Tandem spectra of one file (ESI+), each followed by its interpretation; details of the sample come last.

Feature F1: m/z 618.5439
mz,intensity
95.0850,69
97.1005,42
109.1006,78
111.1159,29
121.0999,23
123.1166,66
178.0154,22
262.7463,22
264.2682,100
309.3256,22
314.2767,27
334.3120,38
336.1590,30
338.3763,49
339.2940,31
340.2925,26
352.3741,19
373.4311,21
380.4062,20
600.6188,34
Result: Best ion formula, uncertain: C39H72NO4+. It comes off at 62.4 min.
Assigned peaks: 95.0850: C7H11+; 97.1005: C7H13+; 109.1006: C8H13+; 111.1159: C8H15+; 121.0999: C9H13+; 123.1166: C9H15+; 264.2682: C18H34N+; 338.3763: C23H48N+

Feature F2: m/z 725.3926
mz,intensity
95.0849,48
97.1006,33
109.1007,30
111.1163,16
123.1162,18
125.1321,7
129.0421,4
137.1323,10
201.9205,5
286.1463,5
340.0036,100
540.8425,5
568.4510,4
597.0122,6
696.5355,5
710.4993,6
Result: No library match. No formula scored well. Low-mass fragments fit 137.1323 C10H17+, 125.1321 C9H17+, 123.1162 C9H15+, 111.1163 C8H15+, 109.1007 C8H13+, 97.1006 C7H13+, 95.0849 C7H11+. It comes off at 63.0 min.

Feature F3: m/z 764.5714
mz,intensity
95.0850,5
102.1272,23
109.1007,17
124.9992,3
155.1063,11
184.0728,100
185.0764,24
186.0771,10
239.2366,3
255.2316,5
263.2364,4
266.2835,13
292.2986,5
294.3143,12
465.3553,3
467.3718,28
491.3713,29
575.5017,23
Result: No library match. No formula scored well. Low-mass fragments fit 155.1063 C9H15O2+, 109.1007 C8H13+, 102.1272 C6H16N+, 95.0850 C7H11+. It comes off at 62.4 min.

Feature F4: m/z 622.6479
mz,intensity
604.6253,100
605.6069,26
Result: Likely inorganic or metal-containing ion. It comes off at 63.4 min.

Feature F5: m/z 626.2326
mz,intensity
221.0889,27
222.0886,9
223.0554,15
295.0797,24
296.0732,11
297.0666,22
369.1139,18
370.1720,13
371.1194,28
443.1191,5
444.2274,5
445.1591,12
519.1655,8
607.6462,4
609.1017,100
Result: Likely siloxane background ion. This scan alone may not settle the call. It comes off at 62.6 min.

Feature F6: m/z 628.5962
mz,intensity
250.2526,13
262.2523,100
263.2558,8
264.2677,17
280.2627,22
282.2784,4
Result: A weak lead: Cer 42:3;O2, C42H79NO3, [M+H-H2O]+. It comes off at 63.0 min.
Assigned peaks: 250.2526: C17H32N+; 262.2523: C18H32N+; 264.2677: C18H34N+; 280.2627: C18H34NO+

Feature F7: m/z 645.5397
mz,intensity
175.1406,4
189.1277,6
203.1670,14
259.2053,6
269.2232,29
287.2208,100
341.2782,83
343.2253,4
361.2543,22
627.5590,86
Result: Best ion formula, uncertain: C41H73O5+. This scan alone may not settle the call. Some main peaks are unassigned, so the spectrum may be mixed. It comes off at 62.6 min.

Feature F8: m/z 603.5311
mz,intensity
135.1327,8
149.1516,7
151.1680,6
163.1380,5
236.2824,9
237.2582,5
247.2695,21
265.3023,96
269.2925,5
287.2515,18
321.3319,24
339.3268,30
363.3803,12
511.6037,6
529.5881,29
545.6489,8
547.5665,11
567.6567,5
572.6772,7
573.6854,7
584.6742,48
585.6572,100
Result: Best ion formula, uncertain: C39H71O4+. This scan alone may not settle the call. It comes off at 62.5 min.

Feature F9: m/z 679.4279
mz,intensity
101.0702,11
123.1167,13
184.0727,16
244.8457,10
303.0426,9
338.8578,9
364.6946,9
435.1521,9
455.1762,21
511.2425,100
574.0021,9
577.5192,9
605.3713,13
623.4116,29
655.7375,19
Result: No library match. No formula scored well. Low-mass fragments fit 123.1167 C9H15+, 101.0702 C4H9N2O+. It comes off at 63.5 min.

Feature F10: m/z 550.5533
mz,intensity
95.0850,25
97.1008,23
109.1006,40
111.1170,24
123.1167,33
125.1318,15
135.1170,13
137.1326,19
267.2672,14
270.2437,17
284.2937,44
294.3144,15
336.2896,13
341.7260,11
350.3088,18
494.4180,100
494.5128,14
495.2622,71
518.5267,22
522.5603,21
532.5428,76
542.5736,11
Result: Ion C36H72NO2+, likely [M+H]+ of C36H71NO2; structure open. It comes off at 62.5 min.
Ranked candidates for C36H71NO2 [M+H]+: N-(3-hydroxyoctadec-4-enyl)octadecanamide, CCCCCCCCCCCCCC=CC(O)CCNC(=O)CCCCCCCCCCCCCCCCC (0.07); N-[(E,2S,3R)-3-hydroxyoctadec-4-en-2-yl]octadecanamide, CCCCCCCCCCCCCC=CC(O)C(C)NC(=O)CCCCCCCCCCCCCCCCC (0.06); N-[(E,2S)-1-hydroxyoctadec-4-en-2-yl]octadecanamide, CCCCCCCCCCCCCC=CCC(CO)NC(=O)CCCCCCCCCCCCCCCCC (0.06); N-[(Z)-18-hydroxyoctadec-9-enyl]octadecanamide, CCCCCCCCCCCCCCCCCC(=O)NCCCCCCCCC=CCCCCCCCCO (0.03); something else (0.78)
Assigned peaks: 95.0850: C7H11+; 97.1008: C7H13+; 109.1006: C8H13+; 111.1170: C8H15+; 123.1167: C9H15+; 125.1318: C9H17+; 135.1170: C10H15+; 137.1326: C10H17+; 267.2672: C18H35O+; 284.2937: C18H38NO+; 294.3144: C20H40N+; 518.5267: C35H68NO+ (loss of CH4O); 522.5603: C35H72NO+ (loss of CO); 532.5428: C36H70NO+ (loss of H2O)

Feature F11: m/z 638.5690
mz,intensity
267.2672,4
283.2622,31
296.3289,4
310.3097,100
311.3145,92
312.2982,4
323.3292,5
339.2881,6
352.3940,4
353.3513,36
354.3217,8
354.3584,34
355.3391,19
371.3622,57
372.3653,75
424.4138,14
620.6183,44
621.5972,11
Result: Best ion formula, uncertain: C39H76NO5+. It comes off at 62.4 min.

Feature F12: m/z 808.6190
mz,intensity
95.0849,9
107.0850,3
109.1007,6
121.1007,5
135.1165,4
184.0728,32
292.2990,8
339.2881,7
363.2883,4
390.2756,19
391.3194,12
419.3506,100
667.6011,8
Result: Best ion formula, uncertain: C47H87NO7P+. Likely class: Glycerophospholipids. It comes off at 62.6 min.
Assigned peaks: 95.0849: C7H11+; 109.1007: C8H13+; 121.1007: C9H13+; 184.0728: C5H15NO4P+; 292.2990: C20H38N+; 339.2881: C21H39O3+; 390.2756: C20H41NO4P+; 391.3194: C25H43O3+; 419.3506: C27H47O3+; 667.6011: C45H79O3+ (loss of C2H8NO4P)

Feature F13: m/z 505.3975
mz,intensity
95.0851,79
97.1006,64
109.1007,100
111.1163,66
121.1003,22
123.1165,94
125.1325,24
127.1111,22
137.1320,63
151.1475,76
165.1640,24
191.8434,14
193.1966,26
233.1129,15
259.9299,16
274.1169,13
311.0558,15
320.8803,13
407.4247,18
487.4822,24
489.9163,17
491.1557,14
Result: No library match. No formula scored well. Low-mass fragments fit 151.1475 C11H19+, 137.1320 C10H17+, 127.1111 C8H15O+, 125.1325 C9H17+, 123.1165 C9H15+, 121.1003 C9H13+, 111.1163 C8H15+, 109.1007 C8H13+, 97.1006 C7H13+, 95.0851 C7H11+. It comes off at 62.7 min.

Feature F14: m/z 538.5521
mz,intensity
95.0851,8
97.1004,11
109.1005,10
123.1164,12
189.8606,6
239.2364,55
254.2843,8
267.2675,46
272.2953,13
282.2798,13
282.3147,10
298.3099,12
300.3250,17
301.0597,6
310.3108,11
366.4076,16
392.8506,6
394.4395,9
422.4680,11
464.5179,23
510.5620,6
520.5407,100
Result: Ion C35H72NO2+, likely [M+H]+ of C35H71NO2; structure open. It comes off at 63.2 min.
Ranked candidates for C35H71NO2 [M+H]+: 2-(heptadecylamino)octadec-4-ene-1,3-diol, CCCCCCCCCCCCCC=CC(O)C(CO)NCCCCCCCCCCCCCCCCC (0.14); something else (0.86)
Assigned peaks: 95.0851: C7H11+; 97.1004: C7H13+; 109.1005: C8H13+; 123.1164: C9H15+; 239.2364: C16H31O+; 254.2843: C17H36N+; 267.2675: C18H35O+; 282.3147: C19H40N+; 298.3099: C19H40NO+; 300.3250: C19H42NO+; 366.4076: C25H52N+ (loss of C10H20O2); 394.4395: C27H56N+ (loss of C8H16O2); 464.5179: C32H66N+ (loss of C3H6O2)

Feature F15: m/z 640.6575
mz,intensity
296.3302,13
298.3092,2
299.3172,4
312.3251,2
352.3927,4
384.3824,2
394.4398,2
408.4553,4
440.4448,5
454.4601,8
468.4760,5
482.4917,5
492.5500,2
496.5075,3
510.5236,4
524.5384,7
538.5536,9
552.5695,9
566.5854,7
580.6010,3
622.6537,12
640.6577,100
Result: Best ion formula, uncertain: C41H86NO3+. This ion alone may not settle the call. It comes off at 63.8 min.
Assigned peaks: 296.3302: C20H42N+; 298.3092: C19H40NO+; 312.3251: C20H42NO+; 352.3927: C24H50N+; 384.3824: C24H50NO2+; 394.4398: C27H56N+; 408.4553: C28H58N+; 440.4448: C28H58NO2+; 454.4601: C29H60NO2+ (loss of C12H26O); 468.4760: C30H62NO2+ (loss of C11H24O); 482.4917: C31H64NO2+ (loss of C10H22O); 492.5500: C34H70N+ (loss of C7H16O3); 496.5075: C32H66NO2+ (loss of C9H20O); 510.5236: C33H68NO2+ (loss of C8H18O); 524.5384: C34H70NO2+ (loss of C7H16O); 538.5536: C35H72NO2+ (loss of C6H14O); 552.5695: C36H74NO2+ (loss of C5H12O); 566.5854: C37H76NO2+ (loss of C4H10O); 580.6010: C38H78NO2+ (loss of C3H8O); 640.6577: C41H86NO3+ (precursor)

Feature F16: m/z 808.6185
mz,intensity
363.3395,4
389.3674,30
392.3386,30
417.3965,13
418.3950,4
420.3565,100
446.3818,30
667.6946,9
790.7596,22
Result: The ion is C47H87NO7P+. This scan alone may not settle the call. It comes off at 63.6 min.

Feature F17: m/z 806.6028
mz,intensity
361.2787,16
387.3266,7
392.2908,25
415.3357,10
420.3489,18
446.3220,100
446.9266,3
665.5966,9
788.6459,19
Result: Best ion formula, uncertain: C47H85NO7P+. This scan alone may not settle the call. It comes off at 62.0 min.

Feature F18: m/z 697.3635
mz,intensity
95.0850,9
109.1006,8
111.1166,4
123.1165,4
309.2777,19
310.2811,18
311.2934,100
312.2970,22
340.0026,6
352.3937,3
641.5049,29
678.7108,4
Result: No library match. No formula scored well. Low-mass fragments fit 109.1006 C8H13+, 95.0850 C7H11+. It comes off at 63.5 min.

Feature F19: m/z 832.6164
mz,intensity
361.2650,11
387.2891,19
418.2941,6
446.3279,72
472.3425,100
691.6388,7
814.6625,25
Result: The ion is C49H87NO7P+. This scan alone may not settle the call. It comes off at 62.2 min.

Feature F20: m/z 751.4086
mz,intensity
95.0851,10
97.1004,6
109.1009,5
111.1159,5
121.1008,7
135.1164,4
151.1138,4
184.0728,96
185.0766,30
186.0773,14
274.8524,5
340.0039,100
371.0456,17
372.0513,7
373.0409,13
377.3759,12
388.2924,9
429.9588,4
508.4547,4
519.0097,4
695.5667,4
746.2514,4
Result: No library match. No formula scored well. Low-mass fragments fit 121.1008 C9H13+, 111.1159 C8H15+, 97.1004 C7H13+, 95.0851 C7H11+. It comes off at 63.5 min.

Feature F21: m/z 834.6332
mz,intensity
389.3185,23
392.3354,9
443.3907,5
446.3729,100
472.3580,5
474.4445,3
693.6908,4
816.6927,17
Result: Likely the lipid PE 44:4 (C49H90NO8P, [M+H-H2O]+). It comes off at 63.7 min.
Assigned peaks: 389.3185: C29H41+; 446.3729: C25H53NO3P+

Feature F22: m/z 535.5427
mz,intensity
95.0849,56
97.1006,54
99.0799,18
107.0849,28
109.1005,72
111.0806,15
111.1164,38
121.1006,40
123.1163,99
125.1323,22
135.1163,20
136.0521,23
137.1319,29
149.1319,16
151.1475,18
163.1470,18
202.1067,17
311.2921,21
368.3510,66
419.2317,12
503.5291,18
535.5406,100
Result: Ion C36H71O2+, likely [M+H]+ of C36H70O2; structure open. It comes off at 63.8 min.
Assigned peaks: 95.0849: C7H11+; 97.1006: C7H13+; 99.0799: C6H11O+; 107.0849: C8H11+; 109.1005: C8H13+; 111.0806: C7H11O+; 111.1164: C8H15+; 121.1006: C9H13+; 123.1163: C9H15+; 125.1323: C9H17+; 135.1163: C10H15+; 137.1319: C10H17+; 149.1319: C11H17+; 151.1475: C11H19+; 163.1470: C12H19+; 535.5406: C36H71O2+ (precursor)

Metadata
Species: Homo sapiens
Acquired on: LTQ Orbitrap Velos
Study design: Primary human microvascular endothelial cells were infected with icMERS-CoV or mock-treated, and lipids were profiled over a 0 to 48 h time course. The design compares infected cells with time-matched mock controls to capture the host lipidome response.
This injection: treatment: icMERS-CoV infection; time: 24 h; material: primary human microvascular endothelial cells; method: lipidomics, positive mode, HSS T3 column, LTQ Orbitrap Velos; extract: MPLEx chloroform phase (lipids)
Project: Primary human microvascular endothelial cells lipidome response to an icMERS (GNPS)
Tags: omics, lipidomics, MERS-CoV
Accession: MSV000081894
